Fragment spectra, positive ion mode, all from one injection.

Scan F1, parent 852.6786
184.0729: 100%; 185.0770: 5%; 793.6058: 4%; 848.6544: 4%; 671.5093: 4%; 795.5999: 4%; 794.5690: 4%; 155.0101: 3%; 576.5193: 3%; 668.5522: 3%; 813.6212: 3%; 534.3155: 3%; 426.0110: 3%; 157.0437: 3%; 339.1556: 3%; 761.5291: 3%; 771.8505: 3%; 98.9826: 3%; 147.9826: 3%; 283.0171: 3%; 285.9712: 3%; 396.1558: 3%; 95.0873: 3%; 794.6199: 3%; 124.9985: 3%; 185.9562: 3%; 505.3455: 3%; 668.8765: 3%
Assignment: Probably PC O-42:4, C50H94NO7P, as [M+H]+. It comes off at 794 s.
Assigned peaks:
793.6058 = C47H86O7P+ (C3H9N lost)
184.0729 = C5H15NO4P+

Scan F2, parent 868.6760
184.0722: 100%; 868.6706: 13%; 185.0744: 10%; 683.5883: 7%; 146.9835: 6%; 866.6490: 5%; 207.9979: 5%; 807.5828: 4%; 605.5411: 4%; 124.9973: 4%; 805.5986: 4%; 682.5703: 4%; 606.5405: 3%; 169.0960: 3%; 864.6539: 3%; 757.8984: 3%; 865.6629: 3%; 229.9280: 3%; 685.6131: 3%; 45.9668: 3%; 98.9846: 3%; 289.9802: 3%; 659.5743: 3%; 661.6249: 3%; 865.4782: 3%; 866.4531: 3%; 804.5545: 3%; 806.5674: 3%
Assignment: Ion C50H95NO8P+, likely [M+H]+ of C50H94NO8P; structure open. Class: Glycerophospholipids. It comes off at 796 s.
Assigned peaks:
868.6706 = C50H95NO8P+ precursor
184.0722 = C5H15NO4P+
146.9835 = C4H4O4P+

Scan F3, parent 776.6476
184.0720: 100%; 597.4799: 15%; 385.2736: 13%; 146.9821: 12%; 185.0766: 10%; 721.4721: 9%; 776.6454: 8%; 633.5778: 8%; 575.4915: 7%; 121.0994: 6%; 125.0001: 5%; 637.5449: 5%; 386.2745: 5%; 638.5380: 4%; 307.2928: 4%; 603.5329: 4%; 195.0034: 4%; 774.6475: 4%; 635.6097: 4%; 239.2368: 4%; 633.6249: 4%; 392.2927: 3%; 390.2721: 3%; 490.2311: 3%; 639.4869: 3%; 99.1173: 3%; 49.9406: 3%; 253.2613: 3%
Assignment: Probably PC O-36:0, C44H90NO7P, as [M+H]+. It comes off at 804 s.
Assigned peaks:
776.6454 = C44H91NO7P+ precursor
633.5778 = C41H77O4+ (C3H14NO3P lost)
597.4799 = C32H70O7P+ (C12H21N lost)
184.0720 = C5H15NO4P+
125.0001 = C2H6O4P+

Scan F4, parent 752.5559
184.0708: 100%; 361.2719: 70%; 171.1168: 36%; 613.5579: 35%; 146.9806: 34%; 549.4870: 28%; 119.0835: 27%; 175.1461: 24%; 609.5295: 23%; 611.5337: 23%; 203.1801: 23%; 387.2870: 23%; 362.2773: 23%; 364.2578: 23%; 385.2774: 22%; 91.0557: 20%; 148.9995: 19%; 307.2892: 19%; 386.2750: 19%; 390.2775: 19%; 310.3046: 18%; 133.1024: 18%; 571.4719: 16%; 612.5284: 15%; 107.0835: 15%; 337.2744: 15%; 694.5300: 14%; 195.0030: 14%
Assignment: Tentative composition C43H79NO7P+. Class: Glycerophospholipids. It comes off at 804 s.
Assigned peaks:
613.5579 = C41H73O3+ (C2H6NO4P lost)
571.4719 = C37H63O4+ (C6H16NO3P lost)
549.4870 = C35H65O4+
387.2870 = C25H39O3+
364.2578 = C18H39NO4P+
361.2719 = C23H37O3+
337.2744 = C21H37O3+
203.1801 = C15H23+
175.1461 = C13H19+
171.1168 = C13H15+
148.9995 = C4H6O4P+

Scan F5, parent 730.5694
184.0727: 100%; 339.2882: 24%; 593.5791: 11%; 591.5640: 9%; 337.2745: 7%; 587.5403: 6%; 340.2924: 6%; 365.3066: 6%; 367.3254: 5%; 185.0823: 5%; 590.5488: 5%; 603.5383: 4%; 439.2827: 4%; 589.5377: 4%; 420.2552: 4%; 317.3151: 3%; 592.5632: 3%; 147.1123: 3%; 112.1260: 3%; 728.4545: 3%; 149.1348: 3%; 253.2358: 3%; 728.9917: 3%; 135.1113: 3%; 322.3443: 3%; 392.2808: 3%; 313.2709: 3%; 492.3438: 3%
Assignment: Tentative composition C41H81NO7P+. It comes off at 816 s.
Assigned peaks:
590.5488 = C38H72NO3+ (C3H9O4P lost)
587.5403 = C39H71O3+ (C2H10NO4P lost)
339.2882 = C21H39O3+
337.2745 = C21H37O3+
184.0727 = C5H15NO4P+

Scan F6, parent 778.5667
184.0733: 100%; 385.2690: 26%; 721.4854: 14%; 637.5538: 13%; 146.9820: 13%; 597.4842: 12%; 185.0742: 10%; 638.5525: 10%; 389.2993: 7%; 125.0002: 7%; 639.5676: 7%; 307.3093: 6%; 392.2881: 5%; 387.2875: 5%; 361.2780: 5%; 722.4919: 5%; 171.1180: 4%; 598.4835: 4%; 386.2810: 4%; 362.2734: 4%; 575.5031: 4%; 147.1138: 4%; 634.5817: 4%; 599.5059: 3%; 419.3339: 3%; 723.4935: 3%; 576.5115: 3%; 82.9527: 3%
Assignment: Tentative composition C45H81NO7P+. It comes off at 818 s.
Assigned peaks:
639.5676 = C43H75O3+ (C2H6NO4P lost)
637.5538 = C43H73O3+ (C2H8NO4P lost)
392.2881 = C20H43NO4P+
387.2875 = C25H39O3+
385.2690 = C18H42O6P+
184.0733 = C5H15NO4P+
125.0002 = C2H6O4P+

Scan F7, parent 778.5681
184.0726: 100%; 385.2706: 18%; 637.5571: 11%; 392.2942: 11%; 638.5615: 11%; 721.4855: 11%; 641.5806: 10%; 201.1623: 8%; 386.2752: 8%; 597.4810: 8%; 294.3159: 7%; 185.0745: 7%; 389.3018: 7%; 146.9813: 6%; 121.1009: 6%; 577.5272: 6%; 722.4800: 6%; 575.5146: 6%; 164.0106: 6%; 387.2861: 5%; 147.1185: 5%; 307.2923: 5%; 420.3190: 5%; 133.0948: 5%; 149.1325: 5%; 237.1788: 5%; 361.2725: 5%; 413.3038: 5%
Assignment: Tentative composition C45H81NO7P+. A better scan would help confirm this. It comes off at 819 s.
Assigned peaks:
638.5615 = C39H77NO3P+ (C6H4O4 lost)
637.5571 = C43H73O3+ (C2H8NO4P lost)
577.5272 = C34H74O4P+
420.3190 = C22H47NO4P+
389.3018 = C25H41O3+
387.2861 = C25H39O3+
361.2725 = C23H37O3+
294.3159 = C20H40N+
201.1623 = C15H21+
184.0726 = C5H15NO4P+
164.0106 = C4H7NO4P+
149.1325 = C11H17+
121.1009 = C9H13+

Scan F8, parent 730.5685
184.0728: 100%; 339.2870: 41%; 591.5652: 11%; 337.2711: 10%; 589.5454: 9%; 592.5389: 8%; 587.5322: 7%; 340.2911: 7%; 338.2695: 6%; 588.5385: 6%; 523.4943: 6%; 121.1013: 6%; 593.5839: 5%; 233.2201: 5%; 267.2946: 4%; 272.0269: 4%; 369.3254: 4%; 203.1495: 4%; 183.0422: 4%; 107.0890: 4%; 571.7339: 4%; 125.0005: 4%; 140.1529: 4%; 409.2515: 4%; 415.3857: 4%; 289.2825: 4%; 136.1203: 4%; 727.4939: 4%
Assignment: Tentative composition C41H81NO7P+. A better scan would help confirm this. It comes off at 820 s.
Assigned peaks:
593.5839 = C39H77O3+ (C2H4NO4P lost)
592.5389 = C34H75NO4P+ (C7H6O3 lost)
339.2870 = C21H39O3+
338.2695 = C20H36NO3+
337.2711 = C21H37O3+
184.0728 = C5H15NO4P+
121.1013 = C9H13+

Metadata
Sample origin: Homo sapiens
MS platform: maXis
Preparation in this study: 2013 protocol into aqueous and organic fractions; UPLC-QTOF MS on a maXis instrument.
This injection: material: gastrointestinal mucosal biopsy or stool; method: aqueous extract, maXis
Study: Human dataset
